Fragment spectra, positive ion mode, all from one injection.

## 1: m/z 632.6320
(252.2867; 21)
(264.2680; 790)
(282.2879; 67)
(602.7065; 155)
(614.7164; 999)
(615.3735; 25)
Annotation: Ion formula probably C42H82NO2+. Some main peaks are unassigned, so the spectrum may be mixed. It comes off at 3940 s.

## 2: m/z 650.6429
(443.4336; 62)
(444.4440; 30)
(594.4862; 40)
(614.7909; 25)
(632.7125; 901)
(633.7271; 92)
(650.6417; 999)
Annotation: Ion formula C42H84NO3+; adduct and structure open. A better scan would help confirm this. It comes off at 3941 s.

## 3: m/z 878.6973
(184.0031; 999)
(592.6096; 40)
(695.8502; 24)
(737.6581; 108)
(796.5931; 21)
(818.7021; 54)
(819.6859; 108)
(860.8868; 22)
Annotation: Ion formula probably C52H97NO7P+. A better scan would help confirm this. It comes off at 3942 s.
Fragment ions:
  819.6859 C50H94NO5P+•

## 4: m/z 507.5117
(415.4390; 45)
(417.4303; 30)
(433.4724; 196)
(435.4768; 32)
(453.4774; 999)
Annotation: Ion formula probably C34H67O2+. A better scan would help confirm this. It comes off at 3954 s.

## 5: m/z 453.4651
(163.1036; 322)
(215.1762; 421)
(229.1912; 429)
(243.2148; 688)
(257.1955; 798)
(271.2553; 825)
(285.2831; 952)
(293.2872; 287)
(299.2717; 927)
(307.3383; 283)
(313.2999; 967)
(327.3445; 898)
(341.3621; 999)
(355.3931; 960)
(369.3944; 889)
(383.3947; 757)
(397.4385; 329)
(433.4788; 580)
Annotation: Ion formula probably C30H61O2+. Some main peaks are unassigned, so the spectrum may be mixed. It comes off at 3954 s.

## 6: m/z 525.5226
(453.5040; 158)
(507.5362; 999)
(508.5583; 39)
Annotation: Ion formula probably C34H69O3+. This ion alone may not settle the call. Some main peaks are unassigned, so the spectrum may be mixed. It comes off at 3955 s.

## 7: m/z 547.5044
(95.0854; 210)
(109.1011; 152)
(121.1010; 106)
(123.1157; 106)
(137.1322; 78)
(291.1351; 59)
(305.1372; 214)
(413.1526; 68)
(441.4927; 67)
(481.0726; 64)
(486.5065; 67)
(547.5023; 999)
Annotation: Ion formula probably C34H68NaO3+. This ion alone may not settle the call. It comes off at 3955 s.
Fragment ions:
  95.0854 C7H11+
  109.1011 C8H13+
  121.1010 C9H13+
  123.1157 C9H15+
  137.1322 C10H17+
  547.5023 precursor

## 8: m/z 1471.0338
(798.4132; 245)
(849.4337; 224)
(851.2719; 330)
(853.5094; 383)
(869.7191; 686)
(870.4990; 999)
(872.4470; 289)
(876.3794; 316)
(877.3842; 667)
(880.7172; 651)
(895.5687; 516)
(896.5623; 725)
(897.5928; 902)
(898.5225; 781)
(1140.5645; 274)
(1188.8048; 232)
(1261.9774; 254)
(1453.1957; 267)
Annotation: Ion formula probably C81H150NO17P2+. Some main peaks are unassigned, so the spectrum may be mixed. It comes off at 3956 s.

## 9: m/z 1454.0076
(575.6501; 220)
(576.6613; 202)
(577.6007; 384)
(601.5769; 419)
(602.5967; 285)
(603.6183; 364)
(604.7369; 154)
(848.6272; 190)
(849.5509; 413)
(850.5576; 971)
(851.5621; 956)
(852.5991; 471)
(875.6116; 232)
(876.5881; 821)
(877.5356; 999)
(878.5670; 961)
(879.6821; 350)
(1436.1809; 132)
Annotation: Ion formula probably C81H147O17P2+. This ion alone may not settle the call. Some main peaks are unassigned, so the spectrum may be mixed. It comes off at 3959 s.

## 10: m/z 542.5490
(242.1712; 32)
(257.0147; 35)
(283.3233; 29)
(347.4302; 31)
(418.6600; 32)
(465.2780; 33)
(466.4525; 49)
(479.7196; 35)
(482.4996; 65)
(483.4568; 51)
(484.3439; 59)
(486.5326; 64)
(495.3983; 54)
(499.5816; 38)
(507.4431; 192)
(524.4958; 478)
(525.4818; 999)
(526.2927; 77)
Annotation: Ion formula probably C34H72NO3+. A better scan would help confirm this. Some main peaks are unassigned, so the spectrum may be mixed. It comes off at 3959 s.

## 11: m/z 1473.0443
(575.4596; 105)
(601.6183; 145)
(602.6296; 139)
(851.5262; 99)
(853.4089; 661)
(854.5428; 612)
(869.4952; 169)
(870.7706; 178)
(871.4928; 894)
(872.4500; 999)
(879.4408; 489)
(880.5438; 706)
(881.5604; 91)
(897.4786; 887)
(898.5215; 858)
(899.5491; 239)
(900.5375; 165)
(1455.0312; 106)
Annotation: Ion formula probably C81H152NO17P2+. A better scan would help confirm this. Some main peaks are unassigned, so the spectrum may be mixed. It comes off at 3963 s.

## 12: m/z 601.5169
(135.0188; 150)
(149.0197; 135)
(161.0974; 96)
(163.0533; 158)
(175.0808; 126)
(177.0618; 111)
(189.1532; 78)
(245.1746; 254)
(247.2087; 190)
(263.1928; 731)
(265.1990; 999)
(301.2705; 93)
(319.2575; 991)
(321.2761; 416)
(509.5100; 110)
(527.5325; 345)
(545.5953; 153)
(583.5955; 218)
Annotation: Ion formula probably C39H69O4+. A better scan would help confirm this. It comes off at 3966 s.

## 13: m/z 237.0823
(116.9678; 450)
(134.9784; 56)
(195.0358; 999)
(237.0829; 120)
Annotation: Reads as calcium adduct ion (CaC8H21O3S+). It comes off at 3969 s.

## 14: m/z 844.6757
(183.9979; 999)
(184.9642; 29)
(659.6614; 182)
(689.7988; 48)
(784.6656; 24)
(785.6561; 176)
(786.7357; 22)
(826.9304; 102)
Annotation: Ion formula probably C48H95NO8P+. A better scan would help confirm this. Some main peaks are unassigned, so the spectrum may be mixed. It comes off at 3972 s.

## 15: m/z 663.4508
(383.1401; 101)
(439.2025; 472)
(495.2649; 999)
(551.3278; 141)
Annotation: Likely Tris(2,4-di-tert-butylphenyl)phosphate, CC(C)(C)c1ccc(OP(=O)(Oc2ccc(C(C)(C)C)cc2C(C)(C)C)Oc2ccc(C(C)(C)C)cc2C(C)(C)C)c(C(C)(C)C)c1 or a close isomer (C42H63O4P, [M+H]+). Likely class: Organic phosphoric acids and derivatives. It comes off at 3972 s.
Ranked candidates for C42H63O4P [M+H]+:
  Tris(2,4-di-tert-butylphenyl)phosphate, CC(C)(C)c1ccc(OP(=O)(Oc2ccc(C(C)(C)C)cc2C(C)(C)C)Oc2ccc(C(C)(C)C)cc2C(C)(C)C)c(C(C)(C)C)c1 (0.43)
  tris(3,5-ditert-butylphenyl) phosphate, CC(C)(C)c1cc(OP(=O)(Oc2cc(C(C)(C)C)cc(C(C)(C)C)c2)Oc2cc(C(C)(C)C)cc(C(C)(C)C)c2)cc(C(C)(C)C)c1 (0.03)
  none of these (0.54)
Fragment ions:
  383.1401 C22H24O4P+
  439.2025 C26H32O4P+
  495.2649 C30H40O4P+
  551.3278 C34H48O4P+

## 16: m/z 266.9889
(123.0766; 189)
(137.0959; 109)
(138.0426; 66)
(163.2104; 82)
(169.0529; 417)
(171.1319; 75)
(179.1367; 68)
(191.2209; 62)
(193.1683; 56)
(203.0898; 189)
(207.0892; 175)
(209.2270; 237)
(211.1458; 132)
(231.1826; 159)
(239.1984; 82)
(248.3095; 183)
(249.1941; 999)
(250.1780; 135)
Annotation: Reads as inorganic or metal-containing ion. A better scan would help confirm this. It comes off at 3981 s.

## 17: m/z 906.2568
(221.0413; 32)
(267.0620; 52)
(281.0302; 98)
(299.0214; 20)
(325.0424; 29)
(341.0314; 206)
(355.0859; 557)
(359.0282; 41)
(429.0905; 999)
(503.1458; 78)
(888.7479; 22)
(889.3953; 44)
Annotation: Reads as siloxane background ion. It comes off at 3983 s.

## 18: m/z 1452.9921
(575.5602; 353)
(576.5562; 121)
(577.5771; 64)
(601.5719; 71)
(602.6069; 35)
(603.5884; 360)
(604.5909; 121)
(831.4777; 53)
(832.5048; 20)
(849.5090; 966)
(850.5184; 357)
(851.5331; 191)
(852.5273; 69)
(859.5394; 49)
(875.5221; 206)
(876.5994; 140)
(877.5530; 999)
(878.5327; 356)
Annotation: Ion formula probably C79H146NaO17P2+. What was isolated is the M+1 isotope of that ion. It comes off at 3997 s.

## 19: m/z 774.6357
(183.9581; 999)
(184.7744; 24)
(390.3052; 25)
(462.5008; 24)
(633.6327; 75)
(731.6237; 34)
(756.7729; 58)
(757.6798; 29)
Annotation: Ion formula probably C44H89NO7P+. A better scan would help confirm this. Some main peaks are unassigned, so the spectrum may be mixed. It comes off at 4002 s.

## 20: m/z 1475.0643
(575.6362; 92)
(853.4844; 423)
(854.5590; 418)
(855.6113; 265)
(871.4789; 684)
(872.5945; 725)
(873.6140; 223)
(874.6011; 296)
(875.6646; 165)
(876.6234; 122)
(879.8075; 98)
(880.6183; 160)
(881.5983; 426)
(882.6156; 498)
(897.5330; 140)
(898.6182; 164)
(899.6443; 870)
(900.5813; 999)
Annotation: Ion formula probably C81H154NO17P2+. Some main peaks are unassigned, so the spectrum may be mixed. It comes off at 4004 s.

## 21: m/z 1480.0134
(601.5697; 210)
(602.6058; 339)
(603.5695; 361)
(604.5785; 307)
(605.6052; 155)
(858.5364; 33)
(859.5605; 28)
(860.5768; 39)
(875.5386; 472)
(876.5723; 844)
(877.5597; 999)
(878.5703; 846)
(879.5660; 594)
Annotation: Ion formula probably C81H148NaO17P2+. What was isolated is the M+2 isotope of that ion. It comes off at 4007 s.

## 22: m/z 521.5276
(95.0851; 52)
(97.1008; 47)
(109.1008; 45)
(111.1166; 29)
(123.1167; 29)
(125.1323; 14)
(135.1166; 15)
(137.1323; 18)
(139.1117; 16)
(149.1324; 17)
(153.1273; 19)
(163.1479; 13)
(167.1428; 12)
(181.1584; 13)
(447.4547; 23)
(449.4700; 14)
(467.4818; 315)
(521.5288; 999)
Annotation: Reads as inorganic or metal-containing ion. A better scan would help confirm this. It comes off at 4009 s.

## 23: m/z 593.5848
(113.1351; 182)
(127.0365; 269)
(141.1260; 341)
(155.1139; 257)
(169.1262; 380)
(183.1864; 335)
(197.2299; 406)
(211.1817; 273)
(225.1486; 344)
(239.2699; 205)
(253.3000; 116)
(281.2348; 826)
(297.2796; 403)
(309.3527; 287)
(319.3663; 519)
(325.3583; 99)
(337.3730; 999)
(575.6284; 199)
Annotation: Ion formula probably C39H77O3+. A better scan would help confirm this. It comes off at 4012 s.

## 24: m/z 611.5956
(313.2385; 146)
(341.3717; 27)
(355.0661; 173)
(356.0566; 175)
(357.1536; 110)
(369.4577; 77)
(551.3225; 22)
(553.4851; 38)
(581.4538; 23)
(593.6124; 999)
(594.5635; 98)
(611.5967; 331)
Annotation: Ion formula C39H79O4+; adduct and structure open. A better scan would help confirm this. Some main peaks are unassigned, so the spectrum may be mixed. It comes off at 4012 s.

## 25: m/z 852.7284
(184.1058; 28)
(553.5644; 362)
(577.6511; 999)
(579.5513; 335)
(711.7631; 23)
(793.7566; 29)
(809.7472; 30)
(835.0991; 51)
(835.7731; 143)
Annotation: Ion formula C51H98NO8+; adduct and structure open. Likely class: Glycerolipids. A better scan would help confirm this. It comes off at 4017 s.

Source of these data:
Organism or sample type: Homo sapiens
Mass spectrometer: LTQ Orbitrap Velos
Method: lipidomics, positive mode
Time: 3 hours
Material: Calu-3 2B4 cells
Treatment: MERS-CoV delta35 mutant infection
Title: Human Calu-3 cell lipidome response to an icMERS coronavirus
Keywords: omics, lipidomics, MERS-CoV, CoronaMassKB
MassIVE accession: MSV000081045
